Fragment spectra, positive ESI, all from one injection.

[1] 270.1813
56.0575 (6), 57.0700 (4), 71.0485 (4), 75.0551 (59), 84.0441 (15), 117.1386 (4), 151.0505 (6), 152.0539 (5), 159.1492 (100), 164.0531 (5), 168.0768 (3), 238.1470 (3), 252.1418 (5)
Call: Best ion formula, uncertain: C13H24N3O3+. Eluted at 4.3 min.
Assigned peaks: 75.0551: C2H7N2O+ | 84.0441: C4H6NO+ | 117.1386: C6H17N2+ | 159.1492: C8H19N2O+

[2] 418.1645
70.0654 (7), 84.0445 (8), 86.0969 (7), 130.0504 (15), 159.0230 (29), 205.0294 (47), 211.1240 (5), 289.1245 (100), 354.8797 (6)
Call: Fragments with one fitting formula: 86.0969 C5H12N+, 84.0445 C4H6NO+, 70.0654 C4H8N+. Eluted at 4.2 min.

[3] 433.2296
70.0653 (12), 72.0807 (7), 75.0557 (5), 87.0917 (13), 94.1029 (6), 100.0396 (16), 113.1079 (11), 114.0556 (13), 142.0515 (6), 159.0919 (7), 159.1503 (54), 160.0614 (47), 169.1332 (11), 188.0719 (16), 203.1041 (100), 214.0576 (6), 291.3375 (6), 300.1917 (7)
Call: Fragments with one fitting formula: 169.1332 C9H17N2O+, 160.0614 C7H6N5+, 159.0919 C10H11N2+, 100.0396 C4H6NO2+, 87.0917 C4H11N2+, 75.0557 C2H7N2O+, 72.0807 C4H10N+, 70.0653 C4H8N+. Eluted at 4.1 min.

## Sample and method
Species: Amycolatopsis japonicum
Instrument: Orbitrap ID-X
Preparation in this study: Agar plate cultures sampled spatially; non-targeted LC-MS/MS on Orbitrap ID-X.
Sample: setting: agar plate
Title: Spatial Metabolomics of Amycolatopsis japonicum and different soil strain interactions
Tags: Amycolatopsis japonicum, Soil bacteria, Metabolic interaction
